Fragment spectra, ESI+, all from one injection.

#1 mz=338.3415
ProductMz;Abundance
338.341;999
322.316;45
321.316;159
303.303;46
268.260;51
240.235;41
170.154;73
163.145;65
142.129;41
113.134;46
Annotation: Ion formula probably C22H44NO+. Eluted at 505 s.

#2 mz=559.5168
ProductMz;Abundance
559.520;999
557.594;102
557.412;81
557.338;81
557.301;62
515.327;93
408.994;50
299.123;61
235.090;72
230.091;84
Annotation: Ion formula probably C34H68N2NaO2+. This ion alone may not settle the call. Eluted at 506 s.

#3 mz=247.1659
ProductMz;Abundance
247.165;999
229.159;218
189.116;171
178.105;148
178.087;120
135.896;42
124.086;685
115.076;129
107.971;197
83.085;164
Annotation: Ion formula C12H19N6+; adduct and structure open. A better scan would help confirm this. Eluted at 510 s.

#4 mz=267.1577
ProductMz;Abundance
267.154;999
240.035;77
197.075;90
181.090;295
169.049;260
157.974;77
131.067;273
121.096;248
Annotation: Ion formula probably C13H24NaO4+. A better scan would help confirm this. Eluted at 510 s.

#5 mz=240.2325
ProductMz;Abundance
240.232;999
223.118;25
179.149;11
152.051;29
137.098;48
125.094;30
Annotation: Ion formula probably C15H30NO+. A better scan would help confirm this. Eluted at 511 s.

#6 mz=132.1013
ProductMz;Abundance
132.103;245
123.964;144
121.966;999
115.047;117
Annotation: Ion formula C6H14NO2+; adduct and structure open. Much of the strong signal is not assigned to this ion. Eluted at 517 s.

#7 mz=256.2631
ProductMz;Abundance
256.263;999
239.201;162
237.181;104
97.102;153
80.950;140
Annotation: Ion formula C16H34NO+; adduct and structure open. Eluted at 518 s.

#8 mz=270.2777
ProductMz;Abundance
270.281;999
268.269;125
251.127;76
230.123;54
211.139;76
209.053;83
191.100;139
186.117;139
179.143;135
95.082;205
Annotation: Ion formula probably C17H36NO+. A better scan would help confirm this. Eluted at 525 s.

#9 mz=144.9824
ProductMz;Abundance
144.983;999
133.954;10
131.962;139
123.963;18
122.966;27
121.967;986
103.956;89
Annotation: Ion formula probably C5H2N2NaS+. A better scan would help confirm this. Much of the strong signal is not assigned to this ion. Eluted at 528 s.

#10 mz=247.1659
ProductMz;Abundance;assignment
247.169;498;C12H19N6+ (precursor)
235.075;44;
205.070;178;
124.088;999;C6H10N3+
Annotation: Ion formula C12H19N6+; adduct and structure open. A better scan would help confirm this. (p = 0.94). Eluted at 532 s.

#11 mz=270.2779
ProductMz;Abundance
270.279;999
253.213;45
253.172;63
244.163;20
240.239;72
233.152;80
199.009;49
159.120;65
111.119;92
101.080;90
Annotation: Ion formula probably C17H36NO+. A better scan would help confirm this. Eluted at 545 s.

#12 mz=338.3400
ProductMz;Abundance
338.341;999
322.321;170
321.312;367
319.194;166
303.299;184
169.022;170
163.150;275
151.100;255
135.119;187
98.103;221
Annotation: Ion formula probably C22H44NO+. Eluted at 549 s.

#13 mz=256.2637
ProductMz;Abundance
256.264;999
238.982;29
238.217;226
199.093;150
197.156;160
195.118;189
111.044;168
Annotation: Ion formula probably C16H34NO+. A better scan would help confirm this. Eluted at 551 s.

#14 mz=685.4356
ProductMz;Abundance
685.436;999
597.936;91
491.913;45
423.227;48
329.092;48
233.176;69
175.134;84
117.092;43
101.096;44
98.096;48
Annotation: Ion formula C42H63NaO4P+; adduct and structure open. This ion alone may not settle the call. Eluted at 553 s.

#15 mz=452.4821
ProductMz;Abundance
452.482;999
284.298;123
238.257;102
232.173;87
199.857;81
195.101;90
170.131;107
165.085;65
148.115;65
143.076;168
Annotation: Ion formula C30H62NO+; adduct and structure open. A better scan would help confirm this. Eluted at 554 s.

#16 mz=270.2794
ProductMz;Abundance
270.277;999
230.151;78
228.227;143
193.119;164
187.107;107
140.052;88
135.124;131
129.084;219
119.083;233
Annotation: Ion formula C17H36NO+; adduct and structure open. A better scan would help confirm this. Eluted at 565 s.

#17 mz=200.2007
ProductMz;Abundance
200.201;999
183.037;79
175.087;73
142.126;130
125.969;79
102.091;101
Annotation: Ion C12H26NO+, likely [M+H]+ of C12H25NO; structure open. Eluted at 574 s.

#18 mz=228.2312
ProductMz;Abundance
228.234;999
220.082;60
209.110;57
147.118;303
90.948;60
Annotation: Ion formula probably C14H30NO+. Eluted at 574 s.

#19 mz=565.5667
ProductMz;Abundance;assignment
565.567;999;C36H73N2O2+ (precursor)
563.376;164;
327.333;372;
311.318;264;
310.308;976;C20H40NO+
309.327;276;C20H41N2+
299.304;366;C18H39N2O+
283.279;129;
282.280;736;C18H36NO+
281.293;127;C18H37N2+
Annotation: [M+H]+ of C36H72N2O2; probably N-[2-(hexadecanoylamino)ethyl]octadecanamide, CCCCCCCCCCCCCCCCCC(=O)NCCNC(=O)CCCCCCCCCCCCCCC or a near isomer. (p = 0.70). Eluted at 579 s.
Ranked candidates for C36H72N2O2 [M+H]+: N-[2-(hexadecanoylamino)ethyl]octadecanamide, CCCCCCCCCCCCCCCCCC(=O)NCCNC(=O)CCCCCCCCCCCCCCC 0.70 | not listed 0.30

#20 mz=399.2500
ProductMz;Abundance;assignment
371.700;281;
299.162;999;C12H28O6P+
267.115;640;
255.118;843;
249.148;562;C15H21O3+
230.836;281;
115.075;578;C6H11O2+
Annotation: [M+H]+ of C18H39O7P; best candidate, uncertain: Tri(butoxyethyl)phosphate, CCCCOCCOP(=O)(OCCOCCCC)OCCOCCCC. Likely class: Organic phosphoric acids and derivatives. (p = 0.65). Eluted at 584 s.
Ranked candidates for C18H39O7P [M+H]+: Tri(butoxyethyl)phosphate, CCCCOCCOP(=O)(OCCOCCCC)OCCOCCCC 0.65 | not listed 0.35

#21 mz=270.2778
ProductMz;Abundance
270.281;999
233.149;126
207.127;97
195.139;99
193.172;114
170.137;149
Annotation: Ion formula probably C17H36NO+. A better scan would help confirm this. Eluted at 587 s.

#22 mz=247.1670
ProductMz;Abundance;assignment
247.166;668;C12H19N6+ (precursor)
231.158;69;
215.086;89;
165.122;203;
149.108;74;C9H13N2+
125.091;122;
124.086;999;C6H10N3+
Annotation: Ion formula C12H19N6+; adduct and structure open. A better scan would help confirm this. (p = 0.91). Eluted at 595 s.

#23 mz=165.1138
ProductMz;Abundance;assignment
165.113;999;C8H13N4+ (precursor)
148.090;74;
107.060;117;C6H7N2+
87.018;39;
Annotation: Ion C8H13N4+, likely [M+H]+ of C8H12N4; structure open. A better scan would help confirm this. (p = 0.85). Eluted at 596 s.
Ranked candidates for C8H12N4 [M+H]+: N'-[(5-methylpyrazin-2-yl)methyl]ethanimidamide, CC(N)=NCc1cnc(C)cn1 0.12 | N'-(4,6-dimethylpyrimidin-2-yl)ethanimidamide, CC(N)=Nc1nc(C)cc(C)n1 0.03 | N'-(4-hydrazinylphenyl)ethanimidamide, CC(N)=Nc1ccc(NN)cc1 0.03 | not listed 0.82

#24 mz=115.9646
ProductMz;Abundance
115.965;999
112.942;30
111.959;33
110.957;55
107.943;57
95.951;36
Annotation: Likely inorganic or metal-containing ion. A better scan would help confirm this. (p = 0.76). Eluted at 598 s.

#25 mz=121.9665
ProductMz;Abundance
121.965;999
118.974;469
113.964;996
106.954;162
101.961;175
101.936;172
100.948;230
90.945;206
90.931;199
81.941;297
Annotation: Likely inorganic or metal-containing ion. A better scan would help confirm this. (p = 0.73). Eluted at 598 s.

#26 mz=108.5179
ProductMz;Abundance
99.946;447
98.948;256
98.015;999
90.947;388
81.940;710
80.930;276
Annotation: Likely inorganic or metal-containing ion. A better scan would help confirm this. (p = 0.77). Eluted at 598 s.

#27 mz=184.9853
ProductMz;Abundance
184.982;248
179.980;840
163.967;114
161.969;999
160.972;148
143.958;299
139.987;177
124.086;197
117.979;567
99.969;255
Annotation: Likely inorganic or metal-containing ion. (p = 0.80). Eluted at 599 s.

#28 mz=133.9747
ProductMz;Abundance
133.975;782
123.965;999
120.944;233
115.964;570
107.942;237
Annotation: Likely inorganic or metal-containing ion. (p = 0.80). Eluted at 599 s.

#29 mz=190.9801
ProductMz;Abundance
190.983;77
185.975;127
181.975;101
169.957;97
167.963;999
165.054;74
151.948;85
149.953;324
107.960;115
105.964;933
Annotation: Likely inorganic or metal-containing ion. (p = 0.80). Eluted at 599 s.

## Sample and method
MS platform: maXis
Preparation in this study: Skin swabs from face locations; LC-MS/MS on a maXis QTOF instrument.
Run type: pooled QC
Study: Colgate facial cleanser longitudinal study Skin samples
